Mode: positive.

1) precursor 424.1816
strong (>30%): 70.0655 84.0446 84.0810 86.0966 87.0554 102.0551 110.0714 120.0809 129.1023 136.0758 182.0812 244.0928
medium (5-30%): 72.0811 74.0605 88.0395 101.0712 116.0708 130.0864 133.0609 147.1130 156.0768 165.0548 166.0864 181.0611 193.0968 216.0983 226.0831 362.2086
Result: Best ion formula, uncertain: C17H30NO11+. This scan alone may not settle the call. Estimated probability 0.69. Observed at 0.5 min.
Fragment ions: 165.0548: C9H9O3+ | 166.0864: C9H12NO2+ | 182.0812: C9H12NO3+ | 226.0831: C11H14O5+•

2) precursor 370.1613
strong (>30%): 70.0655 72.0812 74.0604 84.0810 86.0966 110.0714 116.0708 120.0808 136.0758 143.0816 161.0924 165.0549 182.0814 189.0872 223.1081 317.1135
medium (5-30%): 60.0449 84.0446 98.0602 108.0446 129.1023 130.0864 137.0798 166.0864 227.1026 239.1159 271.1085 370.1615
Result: [M+H]+ of C16H23N3O7; a weak lead is Ser-Thr-Tyr, CC(O)C(NC(=O)C(N)CO)C(=O)NC(Cc1ccc(O)cc1)C(=O)O or something close to it. Estimated probability 0.50. Observed at 0.5 min.
Fragment ions: 60.0449: C2H6NO+ | 70.0655: C4H8N+ | 72.0812: C4H10N+ | 74.0604: C3H8NO+ | 84.0446: C4H6NO+ | 84.0810: C5H10N+ | 86.0966: C5H12N+ | 98.0602: C5H8NO+ | 108.0446: C6H6NO+ | 110.0714: C5H8N3+ | 116.0708: C5H10NO2+ | 130.0864: C6H12NO2+ | 136.0758: C8H10NO+ | 143.0816: C6H11N2O2+ | 161.0924: C6H13N2O3+ | 165.0549: C9H9O3+ | 166.0864: C9H12NO2+ | 182.0814: C9H12NO3+ (C7H12N2O4 lost) | 189.0872: C7H13N2O4+ (C9H11NO3 lost) | 223.1081: C11H15N2O3+ (C5H9NO4 lost) | 227.1026: C10H15N2O4+ (C6H9NO3 lost) | 239.1159: C12H17NO4+• | 271.1085: C15H15N2O3+ (CH9NO4 lost) | 317.1135: C16H17N2O5+ (2 H2O + NH3 lost) | 370.1615: C16H24N3O7+ precursor

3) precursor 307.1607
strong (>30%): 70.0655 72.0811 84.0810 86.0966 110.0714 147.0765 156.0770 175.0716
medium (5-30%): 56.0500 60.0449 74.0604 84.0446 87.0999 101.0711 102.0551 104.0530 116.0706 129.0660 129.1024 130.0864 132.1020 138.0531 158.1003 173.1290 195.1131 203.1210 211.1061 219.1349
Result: Small ions: 147.0765 C5H11N2O3+, 129.0660 C5H9N2O2+, 116.0706 C5H10NO2+, 102.0551 C4H8NO2+, 101.0711 C4H9N2O+, 86.0966 C5H12N+, 84.0810 C5H10N+, 84.0446 C4H6NO+, 74.0604 C3H8NO+, 72.0811 C4H10N+, 70.0655 C4H8N+, 60.0449 C2H6NO+, 56.0500 C3H6N+. Tentative formulas, best first: C11H23N4O6+, score 0.13. Observed at 0.6 min.

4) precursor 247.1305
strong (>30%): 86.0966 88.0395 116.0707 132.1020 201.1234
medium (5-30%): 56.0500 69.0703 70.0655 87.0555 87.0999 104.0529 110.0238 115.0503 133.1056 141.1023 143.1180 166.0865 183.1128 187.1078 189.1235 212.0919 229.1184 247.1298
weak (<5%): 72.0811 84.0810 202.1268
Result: [M+H]+ of C10H18N2O5; a weak lead is Asp-Ile, CCC(C)C(NC(=O)C(N)CC(=O)O)C(=O)O or something close to it. Likely class: Carboxylic acids and derivatives. Estimated probability 0.63. Observed at 0.7 min.
Candidates for C10H18N2O5 [M+H]+, with the chance of each: Asp-Ile, CCC(C)C(NC(=O)C(N)CC(=O)O)C(=O)O: 0.63 | aspartylleucine, CC(C)CC(NC(=O)C(N)CC(=O)O)C(=O)O: 0.11 | other: 0.26
Fragment ions: 56.0500: C3H6N+ (C7H13NO5 lost) | 69.0703: C5H9+ (C5H10N2O5 lost) | 70.0655: C4H8N+ (C6H11NO5 lost) | 72.0811: C4H10N+ (C6H9NO5 lost) | 84.0810: C5H10N+ (C5H9NO5 lost) | 86.0966: C5H12N+ (C5H7NO5 lost) | 87.0555: C3H7N2O+ (C7H12O4 lost) | 88.0395: C3H6NO2+ (C7H13NO3 lost) | 110.0238: C5H4NO2+ (C5H15NO3 lost) | 115.0503: C4H7N2O2+ (C6H12O3 lost) | 116.0707: C5H10NO2+ (C5H9NO3 lost) | 132.1020: C6H14NO2+ (C4H5NO3 lost) | 141.1023: C7H13N2O+ (C3H6O4 lost) | 143.1180: C7H15N2O+ (C3H4O4 lost) | 166.0865: C9H12NO2+ (CH7NO3 lost) | 183.1128: C9H15N2O2+ (CH2O2 + H2O lost) | 187.1078: C8H15N2O3+ (C2H4O2 lost) | 189.1235: C8H17N2O3+ (C2H2O2 lost) | 201.1234: C9H17N2O3+ (CH2O2 lost) | 212.0919: C10H14NO4+ (H2O + NH3 lost) | 229.1184: C10H17N2O4+ (H2O lost) | 247.1298: C10H19N2O5+ precursor

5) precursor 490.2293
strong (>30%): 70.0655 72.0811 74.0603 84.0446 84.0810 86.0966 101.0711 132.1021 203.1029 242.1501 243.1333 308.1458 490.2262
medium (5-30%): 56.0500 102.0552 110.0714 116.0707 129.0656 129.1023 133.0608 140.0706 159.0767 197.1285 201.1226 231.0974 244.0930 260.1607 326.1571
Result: Best ion formula, uncertain: C21H33N5NaO7+. This ion alone may not settle the call. Estimated probability 0.69. Observed at 1.4 min.
Fragment ions: 56.0500: C3H6N+ | 70.0655: C4H8N+ | 72.0811: C4H10N+ | 74.0603: C3H8NO+ | 84.0446: C4H6NO+ | 84.0810: C5H10N+ | 86.0966: C5H12N+ | 101.0711: C4H9N2O+ | 102.0552: C4H8NO2+ | 110.0714: C5H8N3+ | 116.0707: C5H10NO2+ | 129.0656: C5H9N2O2+ | 132.1021: C6H14NO2+ | 133.0608: C4H9N2O3+ | 140.0706: C7H10NO2+ | 159.0767: C6H11N2O3+ | 197.1285: C10H17N2O2+ | 201.1226: C9H17N2O3+ | 203.1029: C8H15N2O4+ | 231.0974: C9H15N2O5+ | 242.1501: C11H20N3O3+ | 243.1333: C11H19N2O4+ | 244.0930: C9H14N3O5+ | 260.1607: C11H22N3O4+ | 326.1571: C14H25NNaO6+ (C7H8N4O lost) | 490.2262: C21H33N5NaO7+ precursor

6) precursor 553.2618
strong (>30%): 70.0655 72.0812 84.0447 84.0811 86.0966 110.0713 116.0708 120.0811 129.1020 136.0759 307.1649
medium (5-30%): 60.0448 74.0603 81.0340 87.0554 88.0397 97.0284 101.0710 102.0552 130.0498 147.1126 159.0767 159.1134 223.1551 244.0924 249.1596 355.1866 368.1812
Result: Small ions: 147.1126 C6H15N2O2+, 130.0498 C5H8NO3+, 116.0708 C5H10NO2+, 110.0713 C5H8N3+, 102.0552 C4H8NO2+, 101.0710 C4H9N2O+, 88.0397 C3H6NO2+, 87.0554 C3H7N2O+, 86.0966 C5H12N+, 84.0811 C5H10N+, 84.0447 C4H6NO+, 81.0340 C5H5O+, 74.0603 C3H8NO+, 72.0812 C4H10N+, 70.0655 C4H8N+, 60.0448 C2H6NO+. Observed at 1.4 min.

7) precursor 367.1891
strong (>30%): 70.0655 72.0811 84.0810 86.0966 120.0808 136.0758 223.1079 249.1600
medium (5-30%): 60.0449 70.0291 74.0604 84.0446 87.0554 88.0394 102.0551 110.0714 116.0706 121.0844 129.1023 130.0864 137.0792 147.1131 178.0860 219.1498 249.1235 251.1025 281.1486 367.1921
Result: Small ions: 116.0706 C5H10NO2+, 102.0551 C4H8NO2+, 88.0394 C3H6NO2+, 87.0554 C3H7N2O+, 86.0966 C5H12N+, 84.0810 C5H10N+, 84.0446 C4H6NO+, 74.0604 C3H8NO+, 72.0811 C4H10N+, 70.0655 C4H8N+, 70.0291 C3H4NO+, 60.0449 C2H6NO+. Observed at 1.5 min.

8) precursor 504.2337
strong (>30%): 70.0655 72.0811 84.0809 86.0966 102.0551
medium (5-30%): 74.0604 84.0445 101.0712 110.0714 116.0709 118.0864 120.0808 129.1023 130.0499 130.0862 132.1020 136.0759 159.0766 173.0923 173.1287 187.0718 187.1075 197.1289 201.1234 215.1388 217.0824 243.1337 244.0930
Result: Best ion formula, uncertain: C20H34N5O10+. Estimated probability 0.75. Observed at 1.5 min.
Fragment ions: 70.0655: C4H8N+ | 72.0811: C4H10N+ | 74.0604: C3H8NO+ | 84.0445: C4H6NO+ | 84.0809: C5H10N+ | 86.0966: C5H12N+ | 101.0712: C4H9N2O+ | 102.0551: C4H8NO2+ | 110.0714: C5H8N3+ | 116.0709: C5H10NO2+ | 118.0864: C5H12NO2+ | 130.0499: C5H8NO3+ | 130.0862: C6H12NO2+ | 132.1020: C6H14NO2+ | 136.0759: C8H10NO+ | 159.0766: C6H11N2O3+ | 173.0923: C7H13N2O3+ | 173.1287: C8H17N2O2+ | 187.0718: C7H11N2O4+ | 187.1075: C8H15N2O3+ | 197.1289: C10H17N2O2+ | 201.1234: C9H17N2O3+ | 215.1388: C10H19N2O3+ | 217.0824: C8H13N2O5+ | 243.1337: C11H19N2O4+ | 244.0930: C9H14N3O5+

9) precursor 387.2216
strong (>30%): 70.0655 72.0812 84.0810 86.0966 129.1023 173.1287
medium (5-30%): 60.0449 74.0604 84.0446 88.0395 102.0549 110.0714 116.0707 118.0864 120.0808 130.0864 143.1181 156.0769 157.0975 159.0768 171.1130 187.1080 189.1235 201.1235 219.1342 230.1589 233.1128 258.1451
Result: C17H31N4O6+; most likely C17H30N4O6 as [M+H]+. No structure assigned. Likely class: Polypeptides. This scan alone may not settle the call. Estimated probability 0.86. Observed at 1.6 min.
Fragment ions: 60.0449: C2H6NO+ | 70.0655: C4H8N+ | 72.0812: C4H10N+ | 74.0604: C3H8NO+ | 84.0446: C4H6NO+ | 84.0810: C5H10N+ | 86.0966: C5H12N+ | 88.0395: C3H6NO2+ | 102.0549: C4H8NO2+ | 110.0714: C5H8N3+ | 116.0707: C5H10NO2+ | 118.0864: C5H12NO2+ | 130.0864: C6H12NO2+ | 143.1181: C7H15N2O+ | 156.0769: C6H10N3O2+ | 157.0975: C7H13N2O2+ | 159.0768: C6H11N2O3+ | 171.1130: C8H15N2O2+ | 173.1287: C8H17N2O2+ | 187.1080: C8H15N2O3+ | 189.1235: C8H17N2O3+ (C9H14N2O3 lost) | 201.1235: C9H17N2O3+ (C8H14N2O3 lost) | 219.1342: C9H19N2O4+ (C8H12N2O2 lost) | 233.1128: C9H17N2O5+ (C8H14N2O lost) | 258.1451: C11H20N3O4+ (C6H11NO2 lost)

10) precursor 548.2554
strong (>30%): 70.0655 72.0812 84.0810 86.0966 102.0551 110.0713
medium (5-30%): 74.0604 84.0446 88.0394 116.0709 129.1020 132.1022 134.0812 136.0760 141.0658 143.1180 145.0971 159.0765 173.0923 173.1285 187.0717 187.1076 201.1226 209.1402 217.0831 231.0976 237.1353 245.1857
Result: Best ion formula, uncertain: C22H38N5O11+. This scan alone may not settle the call. Estimated probability 0.74. Observed at 1.6 min.
Fragment ions: 70.0655: C4H8N+ | 72.0812: C4H10N+ | 74.0604: C3H8NO+ | 84.0446: C4H6NO+ | 84.0810: C5H10N+ | 86.0966: C5H12N+ | 88.0394: C3H6NO2+ | 102.0551: C4H8NO2+ | 110.0713: C5H8N3+ | 116.0709: C5H10NO2+ | 132.1022: C6H14NO2+ | 134.0812: C5H12NO3+ | 136.0760: C8H10NO+ | 141.0658: C6H9N2O2+ | 143.1180: C7H15N2O+ | 145.0971: C6H13N2O2+ | 159.0765: C6H11N2O3+ | 173.0923: C7H13N2O3+ | 173.1285: C8H17N2O2+ | 187.0717: C7H11N2O4+ | 187.1076: C8H15N2O3+ | 201.1226: C9H17N2O3+ | 209.1402: C10H17N4O+ | 217.0831: C8H13N2O5+ | 231.0976: C9H15N2O5+ | 237.1353: C11H17N4O2+ | 245.1857: C12H25N2O3+

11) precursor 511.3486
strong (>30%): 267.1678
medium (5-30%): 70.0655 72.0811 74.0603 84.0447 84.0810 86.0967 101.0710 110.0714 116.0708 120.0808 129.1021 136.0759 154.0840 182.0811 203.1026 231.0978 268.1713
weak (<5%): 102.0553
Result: C24H48N4NaO6+; most likely C12H24N2O3 as [2M+Na]+. No structure assigned. This ion alone may not settle the call. Estimated probability 0.74. Observed at 1.6 min.
Fragment ions: 70.0655: C4H8N+ | 72.0811: C4H10N+ | 74.0603: C3H8NO+ | 84.0447: C4H6NO+ | 84.0810: C5H10N+ | 86.0967: C5H12N+ | 101.0710: C4H9N2O+ | 102.0553: C4H8NO2+ | 110.0714: C5H8N3+ | 116.0708: C5H10NO2+ | 136.0759: C8H10NO+ | 154.0840: C6H13NNaO2+ | 182.0811: C9H12NO3+ | 203.1026: C8H15N2O4+ | 231.0978: C9H15N2O5+

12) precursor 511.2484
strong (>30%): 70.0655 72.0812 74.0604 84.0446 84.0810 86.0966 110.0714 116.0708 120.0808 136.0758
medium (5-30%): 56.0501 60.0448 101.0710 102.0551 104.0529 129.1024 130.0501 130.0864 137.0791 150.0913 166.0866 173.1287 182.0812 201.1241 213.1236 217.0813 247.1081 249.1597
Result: Best ion formula, uncertain: C20H36N6NaO8+. This ion alone may not settle the call. Estimated probability 0.76. Observed at 1.7 min.
Fragment ions: 56.0501: C3H6N+ | 60.0448: C2H6NO+ | 70.0655: C4H8N+ | 72.0812: C4H10N+ | 74.0604: C3H8NO+ | 84.0446: C4H6NO+ | 84.0810: C5H10N+ | 86.0966: C5H12N+ | 101.0710: C4H9N2O+ | 102.0551: C4H8NO2+ | 110.0714: C5H8N3+ | 116.0708: C5H10NO2+ | 130.0501: C5H8NO3+ | 130.0864: C6H12NO2+ | 136.0758: C8H10NO+ | 150.0913: C9H12NO+ | 166.0866: C9H12NO2+ | 173.1287: C8H17N2O2+ | 182.0812: C9H12NO3+ | 213.1236: C10H17N2O3+ | 249.1597: C14H21N2O2+

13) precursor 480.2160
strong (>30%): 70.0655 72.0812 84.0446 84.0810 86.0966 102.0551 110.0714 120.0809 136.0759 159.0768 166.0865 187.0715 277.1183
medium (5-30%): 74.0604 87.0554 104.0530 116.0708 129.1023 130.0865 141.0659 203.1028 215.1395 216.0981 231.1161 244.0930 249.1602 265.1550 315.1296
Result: Small ions: 141.0659 C6H9N2O2+, 116.0708 C5H10NO2+, 102.0551 C4H8NO2+, 87.0554 C3H7N2O+, 86.0966 C5H12N+, 84.0810 C5H10N+, 84.0446 C4H6NO+, 74.0604 C3H8NO+, 72.0812 C4H10N+, 70.0655 C4H8N+. Tentative formulas, best first: C23H34N3O6S+, score 0.12. Observed at 1.8 min.

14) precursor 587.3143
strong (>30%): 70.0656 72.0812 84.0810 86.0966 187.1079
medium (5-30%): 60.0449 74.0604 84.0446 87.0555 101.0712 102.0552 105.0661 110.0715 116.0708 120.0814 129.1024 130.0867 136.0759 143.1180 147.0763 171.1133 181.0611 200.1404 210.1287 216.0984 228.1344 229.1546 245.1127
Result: Small ions: 147.0763 C5H11N2O3+, 130.0867 C6H12NO2+, 116.0708 C5H10NO2+, 105.0661 C3H9N2O2+, 102.0552 C4H8NO2+, 101.0712 C4H9N2O+, 87.0555 C3H7N2O+, 86.0966 C5H12N+, 84.0810 C5H10N+, 84.0446 C4H6NO+, 74.0604 C3H8NO+, 72.0812 C4H10N+, 70.0656 C4H8N+, 60.0449 C2H6NO+. Observed at 1.8 min.

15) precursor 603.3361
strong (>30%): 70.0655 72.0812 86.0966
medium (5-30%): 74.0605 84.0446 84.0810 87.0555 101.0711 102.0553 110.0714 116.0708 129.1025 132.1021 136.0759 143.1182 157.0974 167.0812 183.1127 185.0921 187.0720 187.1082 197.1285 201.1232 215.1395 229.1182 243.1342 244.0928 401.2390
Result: Small ions: 143.1182 C7H15N2O+, 116.0708 C5H10NO2+, 102.0553 C4H8NO2+, 101.0711 C4H9N2O+, 87.0555 C3H7N2O+, 86.0966 C5H12N+, 84.0810 C5H10N+, 84.0446 C4H6NO+, 74.0605 C3H8NO+, 72.0812 C4H10N+, 70.0655 C4H8N+. Observed at 2.0 min.

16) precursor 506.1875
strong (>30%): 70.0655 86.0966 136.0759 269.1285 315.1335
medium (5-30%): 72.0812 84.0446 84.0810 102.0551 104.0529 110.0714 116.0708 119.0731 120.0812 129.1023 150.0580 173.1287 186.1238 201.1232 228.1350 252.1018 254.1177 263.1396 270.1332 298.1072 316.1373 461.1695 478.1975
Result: Small ions: 116.0708 C5H10NO2+, 102.0551 C4H8NO2+, 86.0966 C5H12N+, 84.0810 C5H10N+, 84.0446 C4H6NO+, 72.0812 C4H10N+, 70.0655 C4H8N+. Observed at 2.0 min.

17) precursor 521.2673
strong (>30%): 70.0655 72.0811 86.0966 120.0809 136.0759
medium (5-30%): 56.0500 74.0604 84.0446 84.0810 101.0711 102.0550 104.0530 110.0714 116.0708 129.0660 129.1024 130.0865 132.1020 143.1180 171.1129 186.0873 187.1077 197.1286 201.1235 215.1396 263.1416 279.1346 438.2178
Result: Small ions: 129.0660 C5H9N2O2+, 116.0708 C5H10NO2+, 102.0550 C4H8NO2+, 101.0711 C4H9N2O+, 86.0966 C5H12N+, 84.0810 C5H10N+, 84.0446 C4H6NO+, 74.0604 C3H8NO+, 72.0811 C4H10N+, 70.0655 C4H8N+, 56.0500 C3H6N+. Tentative formulas, best first: C27H41N2O6S+, score 0.19. Observed at 2.1 min.

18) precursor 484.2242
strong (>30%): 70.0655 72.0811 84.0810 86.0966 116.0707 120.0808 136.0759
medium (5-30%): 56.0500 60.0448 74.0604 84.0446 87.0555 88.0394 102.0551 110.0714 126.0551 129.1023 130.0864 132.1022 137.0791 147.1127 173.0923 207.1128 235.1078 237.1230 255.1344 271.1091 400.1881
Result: Small ions: 147.1127 C6H15N2O2+, 132.1022 C6H14NO2+, 116.0707 C5H10NO2+, 102.0551 C4H8NO2+, 88.0394 C3H6NO2+, 87.0555 C3H7N2O+, 86.0966 C5H12N+, 84.0810 C5H10N+, 84.0446 C4H6NO+, 74.0604 C3H8NO+, 72.0811 C4H10N+, 70.0655 C4H8N+, 60.0448 C2H6NO+, 56.0500 C3H6N+. Observed at 2.1 min.

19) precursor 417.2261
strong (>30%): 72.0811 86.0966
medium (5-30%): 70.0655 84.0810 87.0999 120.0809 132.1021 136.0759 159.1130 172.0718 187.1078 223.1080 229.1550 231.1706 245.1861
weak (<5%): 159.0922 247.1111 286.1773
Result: Small ions: 86.0966 C5H12N+, 84.0810 C5H10N+, 72.0811 C4H10N+, 70.0655 C4H8N+. Observed at 2.3 min.

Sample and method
Source: Mus musculus
MS platform: Q Exactive
Strain: C57BL/6N
Material: feces
Method: C18 UHPLC, Q Exactive, positive mode
Project: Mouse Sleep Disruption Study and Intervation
Keywords: Sleep Disruption
MassIVE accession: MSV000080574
